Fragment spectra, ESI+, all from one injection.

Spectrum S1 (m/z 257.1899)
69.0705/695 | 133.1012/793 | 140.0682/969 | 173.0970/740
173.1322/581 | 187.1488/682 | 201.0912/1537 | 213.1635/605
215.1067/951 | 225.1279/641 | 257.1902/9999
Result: Best ion formula, uncertain: C18H25O+. Another ion of the same compound would help confirm this. It comes off at 6.0 min.

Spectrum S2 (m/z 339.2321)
69.0705/1656 = C5H9+ | 77.0868/762 | 81.0706/1927 = C6H9+ | 83.0862/1570 = C6H11+
95.0860/1388 = C7H11+ | 105.0700/900 = C8H9+ | 107.0856/718 = C8H11+ | 109.1016/1997 = C8H13+
119.0855/848 = C9H11+ | 121.1014/1411 = C9H13+ | 135.1169/1060 = C10H15+ | 137.0599/1096
151.0756/2773 = C9H11O2+ | 159.1172/1211 = C12H15+ | 201.0910/958 = C13H13O2+ | 283.1684/787
308.3262/825 | 339.2316/9999 = C23H31O2+ (precursor)
Result: Best ion formula, uncertain: C23H31O2+. Confidence 0.81. It comes off at 6.0 min.

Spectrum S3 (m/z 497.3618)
81.0706/2293 = C6H9+ | 95.0860/2075 = C7H11+ | 121.1013/1565 = C9H13+ | 123.1172/2539 = C9H15+
137.0598/6069 | 147.1169/1955 = C11H15+ | 151.0754/4841 = C9H11O2+ | 163.0755/4499 = C10H11O2+
177.0910/2186 = C11H13O2+ | 189.0909/3264 = C12H13O2+ | 201.0916/1553 = C13H13O2+ | 203.1068/1654 = C13H15O2+
203.1793/2409 = C15H23+ | 215.1071/1905 = C14H15O2+ | 297.1849/1385 = C20H25O2+ | 339.2321/9999 = C23H31O2+
379.2619/2179 | 497.3644/6982 = C32H49O4+ (precursor)
Result: Best ion formula, uncertain: C32H49O4+. Confidence 0.53. It comes off at 6.0 min.

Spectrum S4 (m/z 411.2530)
69.0705/870 = C5H9+ | 71.0864/821 = C5H11+ | 93.0705/989 = C7H9+ | 103.0544/598 = C8H7+
109.1013/643 = C8H13+ | 123.0445/1933 = C7H7O2+ | 131.0492/3276 = C9H7O+ | 135.1171/1168 = C10H15+
137.0598/9999 | 147.1171/829 = C11H15+ | 151.0762/582 = C9H11O2+ | 157.1014/540 = C12H13+
163.0759/1476 = C10H11O2+ | 175.1121/704 = C12H15O+ | 189.1268/581 = C13H17O+ | 191.1049/528
193.1221/4453 = C12H17O2+ | 217.1232/903 = C14H17O2+
Result: Best ion formula, uncertain: C26H35O4+. Confidence 0.74. It comes off at 6.0 min.

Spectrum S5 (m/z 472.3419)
69.0706/500 = C5H9+ | 71.0862/1003 = C5H11+ | 81.0708/227 | 87.9169/236
93.0703/1000 = C7H9+ | 99.0806/1042 = C6H11O+ | 107.0857/1156 = C8H11+ | 109.1016/924 = C8H13+
119.0855/320 | 135.1169/2646 = C10H15+ | 137.0598/9999 | 151.0757/280
179.0706/698 = C10H11O3+ | 209.8356/271 | 222.1151/246 | 249.2235/337
334.6804/306 | 427.2842/821 = C27H39O4+ (C2H7N lost)
Result: C29H46NO4+; most likely C29H42O4 as [M+NH4]+. No structure assigned. Confidence 0.86. It comes off at 6.2 min.

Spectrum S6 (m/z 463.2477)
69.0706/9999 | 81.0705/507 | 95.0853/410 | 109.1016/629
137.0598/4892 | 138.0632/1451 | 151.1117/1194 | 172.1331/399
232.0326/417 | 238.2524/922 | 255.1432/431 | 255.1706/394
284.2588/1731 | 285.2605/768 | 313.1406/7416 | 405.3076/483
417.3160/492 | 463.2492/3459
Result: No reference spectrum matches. Tentative formulas, best first: C21H39N2O7S+ (score 0.42, explains 76%). Fragments with one fitting formula: 151.1117 C10H15O+, 109.1016 C8H13+, 81.0705 C6H9+, 69.0706 C5H9+. It comes off at 6.0 min.

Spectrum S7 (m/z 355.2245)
61.0112/617 | 79.0218/682 | 81.0707/720 = C6H9+ | 93.0373/917
95.0164/1925 | 95.0863/977 = C7H11+ | 109.1017/603 = C8H13+ | 117.0735/760
121.1016/632 = C9H13+ | 123.1171/720 = C9H15+ | 131.0888/737 | 137.0598/2104
151.0755/1104 = C9H11O2+ | 152.0793/630 | 215.1071/592 = C14H15O2+ | 245.2260/769 = C18H29+
332.3054/609 | 355.2241/9999 = C21H32NaO3+ (precursor)
Result: Best ion formula, uncertain: C21H32NaO3+. Confidence 0.66. It comes off at 6.2 min.
Candidates for C21H32O3 [M+Na]+, with the chance of each: oxymetholone, CC12CC(=CO)C(=O)CC1CCC1C2CCC2(C)C1CCC2(C)O: 0.26 | none of these: 0.74

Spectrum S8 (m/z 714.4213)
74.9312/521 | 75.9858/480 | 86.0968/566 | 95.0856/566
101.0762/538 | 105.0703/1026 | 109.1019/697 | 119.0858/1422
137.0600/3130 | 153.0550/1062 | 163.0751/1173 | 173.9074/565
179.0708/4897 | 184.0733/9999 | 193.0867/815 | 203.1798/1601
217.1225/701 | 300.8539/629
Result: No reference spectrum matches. Tentative formulas, best first: C40H60NO10+ (score 0.72, explains 82%). Under C40H60NO10+: assigned ions: 217.1225 C14H17O2+, 203.1798 C15H23+, 193.0867 C11H13O3+, 179.0708 C10H11O3+, 163.0751 C10H11O2+, 153.0550 C8H9O3+, 119.0858 C9H11+, 109.1019 C8H13+, 105.0703 C8H9+, 95.0856 C7H11+, 86.0968 C5H12N+. It comes off at 6.2 min.

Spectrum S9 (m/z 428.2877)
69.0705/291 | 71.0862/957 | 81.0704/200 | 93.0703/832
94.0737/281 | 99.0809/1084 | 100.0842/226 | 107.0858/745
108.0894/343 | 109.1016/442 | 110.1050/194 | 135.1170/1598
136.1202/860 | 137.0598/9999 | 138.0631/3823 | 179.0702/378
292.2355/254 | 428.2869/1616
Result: Composition C27H39O4+; not identified further. What was isolated is the M+1 isotope of that ion. Confidence 0.97. It comes off at 6.1 min.

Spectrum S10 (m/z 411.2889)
69.0707/643 = C5H9+ | 81.0703/724 = C6H9+ | 93.0703/716 = C7H9+ | 95.0861/484 = C7H11+
107.0860/500 = C8H11+ | 123.0441/548 = C7H7O2+ | 131.0494/1466 = C9H7O+ | 135.1176/418 = C10H15+
137.0597/9999 | 147.0813/488 = C10H11O+ | 151.0755/500 = C9H11O2+ | 161.1323/428 = C12H17+
163.0758/965 = C10H11O2+ | 173.1351/413 | 193.1228/1578 = C12H17O2+ | 271.1713/455
313.1817/407 | 411.2946/3923 = C27H39O3+ (precursor)
Result: Best ion formula, uncertain: C27H39O3+. Confidence 0.88. It comes off at 6.0 min.

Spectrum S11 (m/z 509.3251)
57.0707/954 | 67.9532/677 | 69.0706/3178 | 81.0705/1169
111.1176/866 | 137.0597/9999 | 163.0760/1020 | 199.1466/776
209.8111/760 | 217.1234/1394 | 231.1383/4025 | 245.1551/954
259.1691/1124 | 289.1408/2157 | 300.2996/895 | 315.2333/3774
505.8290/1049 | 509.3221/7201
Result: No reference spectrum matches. No formula scored well. Fragments with one fitting formula: 111.1176 C8H15+, 81.0705 C6H9+, 69.0706 C5H9+. It comes off at 6.0 min.

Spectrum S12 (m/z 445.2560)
69.0704/141 | 81.0706/161 | 83.0106/118 | 83.0862/117
109.1011/156 | 137.0596/341 | 151.0754/4758 = C9H11O2+ | 165.0907/118
177.0561/168 | 177.0910/3335 = C11H13O2+ | 191.1069/864 = C12H15O2+ | 193.8589/106
205.1228/236 = C13H17O2+ | 225.1100/308 = C10H18NaO4+ | 303.2313/972 | 325.2127/697
385.2344/1904 = C22H34NaO4+ (C2H4O2 lost) | 445.2552/9999 = C24H38NaO6+ (precursor)
Result: Best ion formula, uncertain: C24H38NaO6+. Confidence 0.79. It comes off at 6.2 min.
Candidates for C24H38O6 [M+Na]+, with the chance of each: [3-acetyloxy-1-(3,4-dimethoxyphenyl)dodecan-5-yl] acetate, CCCCCCCC(CC(CCc1ccc(OC)c(OC)c1)OC(C)=O)OC(C)=O: 0.29 | CCCCC(CCC)C(CC(CCc1ccc(O)c(OC)c1)OC(C)=O)OC(C)=O (in silico): 0.07 | none of these: 0.64

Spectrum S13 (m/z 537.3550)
109.0264/496 = C4H6NaO2+ | 131.0855/176 | 137.0594/175 | 149.0958/104
159.0418/5102 = C8H8NaO2+ | 216.0759/157 | 217.0828/200 | 243.1713/159
245.0785/107 | 287.1611/106 | 315.1573/204 | 316.1647/3181 = C17H25NaO4+•
317.1723/9999 = C17H26NaO4+ | 371.2193/231 | 437.2658/673 = C26H38NaO4+ | 537.3560/5000 = C32H50NaO5+ (precursor)
Result: C32H50NaO5+; most likely C32H50O5 as [M+Na]+. No structure assigned. Confidence 0.70. It comes off at 6.2 min.

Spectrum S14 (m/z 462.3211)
69.0707/1507 = C5H9+ | 71.0864/539 = C5H11+ | 72.0518/298 | 86.0970/809 = C5H12N+
95.0859/334 | 97.0812/345 | 126.1278/793 = C8H16N+ | 137.0598/9999
154.1595/336 | 172.1327/2116 = C9H18NO2+ | 238.2537/1187 = C16H32N+ | 280.2661/388
283.2575/360 | 284.2578/1568 | 308.1872/553 = C17H26NO4+ | 326.2697/1279 = C19H36NO3+
416.3144/881 | 462.3199/5209 = C27H44NO5+ (precursor)
Result: C27H44NO5+; most likely C27H43NO5 as [M+H]+. No structure assigned. Confidence 0.81. It comes off at 6.0 min.

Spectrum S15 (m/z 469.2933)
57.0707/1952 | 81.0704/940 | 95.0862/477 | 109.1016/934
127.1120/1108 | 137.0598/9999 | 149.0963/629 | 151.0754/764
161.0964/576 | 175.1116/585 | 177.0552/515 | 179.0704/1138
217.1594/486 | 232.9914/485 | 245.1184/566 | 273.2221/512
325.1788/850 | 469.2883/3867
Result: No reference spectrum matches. Tentative formulas, best first: C22H46O8P+ (score 0.54, explains 89%); C29H41O5+ (score 0.41, explains 84%). Top candidate: [M+H]+ of C22H45O8P. Under C22H46O8P+: assigned ions: 325.1788 C14H30O6P+, 273.2221 C19H29O+, 245.1184 C15H17O3+, 217.1594 C15H21O+, 179.0704 C10H11O3+, 177.0552 C10H9O3+, 175.1116 C12H15O+, 161.0964 C11H13O+, 151.0754 C9H11O2+, 149.0963 C10H13O+, 127.1120 C8H15O+, 109.1016 C8H13+, 95.0862 C7H11+, 81.0704 C6H9+, 57.0707 C4H9+. It comes off at 6.2 min.

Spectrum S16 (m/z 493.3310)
57.0706/722 = C4H9+ | 67.0550/642 = C5H7+ | 69.0707/484 = C5H9+ | 81.0704/642 = C6H9+
85.0654/489 = C5H9O+ | 93.0704/298 | 95.0859/509 = C7H11+ | 109.1014/1361 = C8H13+
121.1017/332 | 123.1171/1296 = C9H15+ | 137.0598/9999 | 145.1013/379
151.0755/596 = C9H11O2+ | 163.0755/357 | 173.1176/284 | 179.0704/1445 = C10H11O3+
201.1637/404 = C15H21+ | 493.3253/1255
Result: Best ion formula, uncertain: C32H45O4+. Confidence 0.77. It comes off at 6.0 min.

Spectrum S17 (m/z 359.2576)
57.0707/1136 = C4H9+ | 67.0549/289 | 69.0707/427 = C5H9+ | 71.0862/886 = C5H11+
81.0706/504 = C6H9+ | 83.0860/381 | 85.1018/644 = C6H13+ | 95.0860/1195 = C7H11+
109.1015/862 = C8H13+ | 121.1014/240 | 123.1169/251 | 131.0492/371
137.0598/9999 | 163.0753/2331 = C10H11O2+ | 177.0909/811 = C11H13O2+ | 183.1741/622 = C12H23O+
223.2046/176 | 359.2571/245 = C23H35O3+ (precursor)
Result: Best ion formula, uncertain: C23H35O3+. Confidence 0.72. It comes off at 6.2 min.
Candidates, with the chance of each: [12]-Gingerdione, CCCCCCCCCCCC(=O)CC(=O)CCc1ccc(O)c(OC)c1 as [M+H-H2O]+: 0.20 | 1-(4-hydroxy-3-methoxyphenyl)hexadeca-1,3-dien-5-one, CCCCCCCCCCCC(=O)C=CC=Cc1ccc(O)c(OC)c1 as [M+H]+: 0.05 | none of these: 0.75

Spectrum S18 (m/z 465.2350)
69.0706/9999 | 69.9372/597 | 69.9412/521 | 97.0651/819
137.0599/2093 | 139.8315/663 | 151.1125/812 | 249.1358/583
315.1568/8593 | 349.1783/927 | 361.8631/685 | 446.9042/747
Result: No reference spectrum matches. Tentative formulas, best first: C22H33N4O7+ (score 0.18, explains 73%). Fragments with one fitting formula: 151.1125 C10H15O+, 97.0651 C6H9O+, 69.0706 C5H9+. It comes off at 6.2 min.

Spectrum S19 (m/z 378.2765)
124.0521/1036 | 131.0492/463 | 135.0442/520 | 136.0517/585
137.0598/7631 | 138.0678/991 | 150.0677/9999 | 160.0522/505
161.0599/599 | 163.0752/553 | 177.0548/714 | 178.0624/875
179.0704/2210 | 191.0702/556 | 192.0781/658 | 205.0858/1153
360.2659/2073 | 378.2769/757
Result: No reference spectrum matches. Tentative formulas, best first: C21H36N3O3+ (score 0.56, explains 100%); C19H41NO4P+ (score 0.10, explains 100%). Top candidate: [M+H]+ of C21H35N3O3. Under C21H36N3O3+: fragments: 360.2659 C21H34N3O2+, 205.0858 C12H13O3+, 191.0702 C11H11O3+, 179.0704 C10H11O3+, 177.0548 C10H9O3+, 163.0752 C10H11O2+, 161.0599 C10H9O2+, 136.0517 C6H6N3O+, 135.0442 C8H7O2+, 131.0492 C9H7O+. Losses from the precursor: H2O to 360.2659. It comes off at 6.0 min.

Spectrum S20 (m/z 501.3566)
57.0708/393 | 69.0708/422 = C5H9+ | 71.0866/831 = C5H11+ | 81.0706/738 = C6H9+
93.0703/1821 = C7H9+ | 95.0863/904 = C7H11+ | 107.0857/2248 = C8H11+ | 109.1019/619 = C8H13+
119.0864/785 = C9H11+ | 135.1169/6381 = C10H15+ | 137.0597/9999 | 151.0766/335
155.1439/583 = C10H19O+ | 177.0918/499 = C11H13O2+ | 179.0710/622 = C10H11O3+ | 185.1337/324
331.2276/674 = C21H31O3+ | 452.2189/344
Result: Best ion formula, uncertain: C31H49O5+. Confidence 0.53. It comes off at 6.3 min.

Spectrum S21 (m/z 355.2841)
67.0550/4846 = C5H7+ | 69.0706/4921 = C5H9+ | 81.0705/8114 = C6H9+ | 83.0862/4526 = C6H11+
95.0860/8544 = C7H11+ | 97.1016/3960 = C7H13+ | 107.0858/3496 = C8H11+ | 109.1015/6567 = C8H13+
121.1015/5131 = C9H13+ | 123.1170/3947 = C9H15+ | 135.1169/4602 = C10H15+ | 137.0601/3327
149.1324/3203 = C11H17+ | 161.1323/2832 = C12H17+ | 175.1479/2807 = C13H19+ | 245.2263/9999 = C18H29+
263.2369/8534 = C18H31O+ (C3H8O3 lost) | 337.2736/4753 = C21H37O3+ (H2O lost)
Result: C21H39O4+; most likely C21H38O4 as [M+H]+. No structure assigned. Confidence 0.96. It comes off at 6.1 min.

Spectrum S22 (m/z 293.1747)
71.0863/1848 = C5H11+ | 99.0809/2381 = C6H11O+ | 122.0367/140 | 127.0595/121
137.0598/9999 | 177.0548/179 | 177.0916/957 = C11H13O2+ | 179.0706/442 = C10H11O3+
275.1648/355
Result: [M+H]+ of C17H24O4; best candidate, uncertain: Gingerdione, CCCCCC(=O)CC(=O)CCc1ccc(O)c(OC)c1. Confidence 0.64. It comes off at 6.2 min.
Candidates for C17H24O4 [M+H]+, with the chance of each: Gingerdione, CCCCCC(=O)CC(=O)CCc1ccc(O)c(OC)c1: 0.64 | none of these: 0.36

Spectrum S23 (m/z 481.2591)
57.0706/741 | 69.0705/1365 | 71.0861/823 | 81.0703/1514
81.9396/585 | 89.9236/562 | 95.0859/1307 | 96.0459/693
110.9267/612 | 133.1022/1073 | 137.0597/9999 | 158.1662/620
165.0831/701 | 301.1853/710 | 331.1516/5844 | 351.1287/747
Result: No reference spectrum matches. No formula scored well. Fragments with one fitting formula: 95.0859 C7H11+, 81.0703 C6H9+, 71.0861 C5H11+, 69.0705 C5H9+, 57.0706 C4H9+. It comes off at 6.1 min.

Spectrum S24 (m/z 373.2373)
57.0707/5449 = C4H9+ | 67.0550/1709 = C5H7+ | 69.0706/1020 = C5H9+ | 71.0863/9999 = C5H11+
81.0705/6308 = C6H9+ | 83.0863/462 = C6H11+ | 85.1018/6332 = C6H13+ | 95.0500/571 = C6H7O+
95.0861/7602 = C7H11+ | 137.0598/9081 | 137.1326/1236 = C10H17+ | 153.0556/673 = C8H9O3+
155.1431/6274 = C10H19O+ | 183.0811/438 = C13H11O+ | 201.0918/604 = C13H13O2+ | 215.1067/8544 = C14H15O2+
273.1490/1067 = C17H21O3+ | 373.2353/2093 = C23H33O4+ (precursor)
Result: C23H33O4+; most likely C23H32O4 as [M+H]+. No structure assigned. Confidence 0.71. It comes off at 6.3 min.

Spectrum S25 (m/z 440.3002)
81.0705/102 | 95.0859/233 | 109.1013/149 | 136.0526/130
137.0599/233 | 146.0725/104 | 151.0754/9999 = C9H11O2+ | 160.0880/104
176.0829/108 | 177.0911/7572 = C11H13O2+ | 189.0912/127 | 191.1068/2098 = C12H15O2+
205.1223/298 | 249.1840/195 | 288.2087/178 | 303.2317/3549 = C20H31O2+
304.2613/125 | 363.2530/371
Result: Likely [3-acetyloxy-1-(3,4-dimethoxyphenyl)dodecan-5-yl] acetate, CCCCCCCC(CC(CCc1ccc(OC)c(OC)c1)OC(C)=O)OC(C)=O or a close isomer (C24H38O6, [M+NH4]+). Confidence 0.72. It comes off at 6.2 min.
Candidates for C24H38O6 [M+NH4]+, with the chance of each: [3-acetyloxy-1-(3,4-dimethoxyphenyl)dodecan-5-yl] acetate, CCCCCCCC(CC(CCc1ccc(OC)c(OC)c1)OC(C)=O)OC(C)=O: 0.72 | none of these: 0.28

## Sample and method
Study organism: Homo sapiens
Mass spectrometer: Q Exactive
Sample: method: C18 reverse phase, ESI positive, Q Exactive; extract: methanol-water (1:1); material: food: ginger
Title: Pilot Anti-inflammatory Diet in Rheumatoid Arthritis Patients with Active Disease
Keywords: rheumatoid arthritis, diet
